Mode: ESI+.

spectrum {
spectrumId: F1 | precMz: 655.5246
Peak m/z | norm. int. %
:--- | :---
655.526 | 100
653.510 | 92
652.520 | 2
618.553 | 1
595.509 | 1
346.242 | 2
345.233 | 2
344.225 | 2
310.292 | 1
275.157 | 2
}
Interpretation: Tentative composition C40H72NaO5+. This scan alone may not settle the call. Eluted at 14.3 min.

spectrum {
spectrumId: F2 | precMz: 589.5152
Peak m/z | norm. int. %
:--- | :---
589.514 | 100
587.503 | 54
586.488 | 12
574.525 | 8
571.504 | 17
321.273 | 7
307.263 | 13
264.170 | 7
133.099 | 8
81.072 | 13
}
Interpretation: Tentative composition C38H69O4+. This scan alone may not settle the call. Eluted at 14.3 min.

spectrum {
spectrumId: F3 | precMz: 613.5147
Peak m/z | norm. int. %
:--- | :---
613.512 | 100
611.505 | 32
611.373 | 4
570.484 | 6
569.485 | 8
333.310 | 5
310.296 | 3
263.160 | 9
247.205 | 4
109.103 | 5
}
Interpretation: Tentative composition C40H69O4+. This scan alone may not settle the call. Eluted at 14.4 min.

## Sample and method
Sample origin: Mus musculus
Mass spectrometer: maXis
Preparation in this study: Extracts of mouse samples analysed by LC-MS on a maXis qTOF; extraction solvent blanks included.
Genotype: wild type
Model: MUP-uPA
Title: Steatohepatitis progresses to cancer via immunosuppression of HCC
